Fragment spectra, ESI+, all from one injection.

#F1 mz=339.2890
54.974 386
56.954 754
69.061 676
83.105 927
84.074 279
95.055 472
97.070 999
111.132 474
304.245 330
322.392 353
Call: Not annotated. tR 2981 s.

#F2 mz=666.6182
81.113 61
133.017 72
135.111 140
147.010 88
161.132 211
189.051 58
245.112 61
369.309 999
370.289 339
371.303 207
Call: Ion formula C45H80NO2+; adduct and structure open. This scan alone may not settle the call. Some main peaks are unassigned, so the spectrum may be mixed. tR 2982 s.

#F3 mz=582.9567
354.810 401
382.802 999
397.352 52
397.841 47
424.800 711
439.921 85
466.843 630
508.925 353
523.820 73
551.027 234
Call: Reads as inorganic or metal-containing ion. Confidence 0.65. tR 2982 s.

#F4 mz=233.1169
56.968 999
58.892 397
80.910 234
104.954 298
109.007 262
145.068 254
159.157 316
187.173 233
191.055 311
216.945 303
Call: No annotation. tR 2982 s.

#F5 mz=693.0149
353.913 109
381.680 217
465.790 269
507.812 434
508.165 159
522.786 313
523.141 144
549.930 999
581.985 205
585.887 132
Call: Reads as inorganic or metal-containing ion. Confidence 0.65. tR 2985 s.

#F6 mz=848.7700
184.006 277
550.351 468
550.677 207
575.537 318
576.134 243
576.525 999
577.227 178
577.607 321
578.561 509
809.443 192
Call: Best ion formula, uncertain: C53H102NO6+. Some main peaks are unassigned, so the spectrum may be mixed. tR 2986 s.

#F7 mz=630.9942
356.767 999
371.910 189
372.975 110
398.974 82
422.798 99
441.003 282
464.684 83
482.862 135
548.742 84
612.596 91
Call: Reads as inorganic or metal-containing ion. Confidence 0.65. tR 2986 s.

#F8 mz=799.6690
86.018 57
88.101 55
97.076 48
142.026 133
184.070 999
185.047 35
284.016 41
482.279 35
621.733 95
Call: Best ion formula, uncertain: C46H92N2O6P+. tR 2988 s.

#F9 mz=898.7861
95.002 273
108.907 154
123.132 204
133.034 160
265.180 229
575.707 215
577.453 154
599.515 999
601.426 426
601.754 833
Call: Best ion formula, uncertain: C55H105NNaO6+. Another ion of the same compound would help confirm this. tR 2989 s.

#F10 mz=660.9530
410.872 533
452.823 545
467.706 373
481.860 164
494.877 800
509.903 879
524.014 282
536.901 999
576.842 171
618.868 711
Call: Reads as inorganic or metal-containing ion. Confidence 0.65. tR 2990 s.

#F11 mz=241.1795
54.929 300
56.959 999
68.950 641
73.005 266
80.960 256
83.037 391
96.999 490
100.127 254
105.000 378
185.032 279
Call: No annotation. tR 2992 s.

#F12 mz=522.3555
102.047 273
111.065 119
167.058 107 C8H9NO3+•
184.052 999
284.911 96
300.946 112
339.118 162
398.218 102
504.121 108
504.425 358
Call: Best ion formula, uncertain: C26H53NO7P+. Confidence 0.57. tR 2994 s.

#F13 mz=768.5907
102.085 38
184.037 999 C4H11NO5P+
184.956 38
341.363 79
495.524 61
627.582 134 C39H80O3P+
628.111 32
Call: Best ion formula, uncertain: C44H83NO7P+. Class: Glycerophospholipids. Confidence 0.57. tR 2996 s.

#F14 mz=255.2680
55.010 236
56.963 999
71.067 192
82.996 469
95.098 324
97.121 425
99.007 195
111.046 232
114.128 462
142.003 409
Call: No annotation. tR 2996 s.

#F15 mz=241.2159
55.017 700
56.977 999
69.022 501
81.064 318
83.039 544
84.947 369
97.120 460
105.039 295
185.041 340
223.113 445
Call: Unassigned. tR 2996 s.

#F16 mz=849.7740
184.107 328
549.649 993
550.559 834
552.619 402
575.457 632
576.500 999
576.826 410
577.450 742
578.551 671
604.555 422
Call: Best ion formula, uncertain: C53H102NO6+. The selected precursor is its M+1 isotope peak. tR 2997 s.

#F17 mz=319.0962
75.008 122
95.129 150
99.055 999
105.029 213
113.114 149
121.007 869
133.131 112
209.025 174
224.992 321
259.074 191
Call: Losses from the precursor: C2H4O2 to 259.074. tR 2998 s.

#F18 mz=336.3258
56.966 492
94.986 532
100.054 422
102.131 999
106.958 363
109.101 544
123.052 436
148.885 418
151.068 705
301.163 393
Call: No confident match or formula. tR 2999 s.

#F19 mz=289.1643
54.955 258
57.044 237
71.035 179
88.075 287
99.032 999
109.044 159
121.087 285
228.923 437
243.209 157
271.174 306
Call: Unknown. tR 3000 s.

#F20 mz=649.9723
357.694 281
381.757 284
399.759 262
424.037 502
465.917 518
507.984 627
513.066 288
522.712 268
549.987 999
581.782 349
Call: Reads as inorganic or metal-containing ion. Confidence 0.65. tR 3001 s.

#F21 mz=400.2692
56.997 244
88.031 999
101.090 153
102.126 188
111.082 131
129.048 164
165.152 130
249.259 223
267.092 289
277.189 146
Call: Best ion formula, uncertain: C21H38NO6+. tR 3002 s.

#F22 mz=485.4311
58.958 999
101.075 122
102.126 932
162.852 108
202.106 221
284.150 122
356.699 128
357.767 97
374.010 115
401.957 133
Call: Best ion formula, uncertain: C28H57N2O4+. Another ion of the same compound would help confirm this. Some main peaks are unassigned, so the spectrum may be mixed. tR 3003 s.

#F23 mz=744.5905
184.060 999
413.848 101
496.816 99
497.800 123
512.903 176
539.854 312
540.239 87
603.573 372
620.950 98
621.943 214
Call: Best ion formula, uncertain: C42H83NO7P+. tR 3005 s.

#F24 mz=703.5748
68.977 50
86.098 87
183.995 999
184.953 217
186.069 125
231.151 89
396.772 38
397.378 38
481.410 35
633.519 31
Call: Best ion formula, uncertain: C39H80N2O6P+. tR 3005 s.

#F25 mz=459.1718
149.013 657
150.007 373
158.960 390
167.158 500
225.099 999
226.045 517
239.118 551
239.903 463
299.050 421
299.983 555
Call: Unassigned. tR 3008 s.

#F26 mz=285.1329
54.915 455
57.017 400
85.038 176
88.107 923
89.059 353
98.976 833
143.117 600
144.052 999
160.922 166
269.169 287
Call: Not annotated. tR 3008 s.

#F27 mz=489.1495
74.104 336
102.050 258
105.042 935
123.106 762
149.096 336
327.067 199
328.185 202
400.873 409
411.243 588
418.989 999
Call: Unknown. tR 3008 s.

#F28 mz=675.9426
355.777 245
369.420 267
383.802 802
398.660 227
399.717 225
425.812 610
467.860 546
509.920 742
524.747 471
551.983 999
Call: Reads as inorganic or metal-containing ion. Confidence 0.65. tR 3011 s.

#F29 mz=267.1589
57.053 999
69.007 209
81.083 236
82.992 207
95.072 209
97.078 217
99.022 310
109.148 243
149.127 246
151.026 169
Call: Best ion formula, uncertain: C15H23O4+. Some main peaks are unassigned, so the spectrum may be mixed. tR 3014 s.

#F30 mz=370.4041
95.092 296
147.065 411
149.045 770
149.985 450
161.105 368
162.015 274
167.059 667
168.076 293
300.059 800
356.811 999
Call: Unknown. tR 3017 s.

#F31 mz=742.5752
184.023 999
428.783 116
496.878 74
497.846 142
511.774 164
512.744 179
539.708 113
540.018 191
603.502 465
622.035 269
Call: Best ion formula, uncertain: C42H81NO7P+. tR 3017 s.

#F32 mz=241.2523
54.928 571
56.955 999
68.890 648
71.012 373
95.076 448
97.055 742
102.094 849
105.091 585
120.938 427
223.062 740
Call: Unknown. tR 3021 s.

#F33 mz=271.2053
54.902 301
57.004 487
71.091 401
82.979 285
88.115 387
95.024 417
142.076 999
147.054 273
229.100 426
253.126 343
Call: Unassigned. tR 3024 s.

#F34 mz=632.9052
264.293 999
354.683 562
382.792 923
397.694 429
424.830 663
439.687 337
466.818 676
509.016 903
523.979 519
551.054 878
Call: Reads as inorganic or metal-containing ion. Confidence 0.65. tR 3026 s.

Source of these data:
Source: Homo sapiens
MS platform: Orbitrap Eclipse
Study design: Lipidomics of NIST SRM 1950 reference plasma was used to test a capillary LC/nanoelectrospray method on an Orbitrap Tribrid instrument. MS/MS acquisition in the Orbitrap analyzer was compared with acquisition in the quadrupole linear ion trap (QLT), each in triplicate.
Preparation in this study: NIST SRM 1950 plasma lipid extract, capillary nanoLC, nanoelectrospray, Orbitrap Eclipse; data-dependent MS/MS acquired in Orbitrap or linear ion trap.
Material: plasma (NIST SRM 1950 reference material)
Method: MS/MS in quadrupole linear ion trap
Project: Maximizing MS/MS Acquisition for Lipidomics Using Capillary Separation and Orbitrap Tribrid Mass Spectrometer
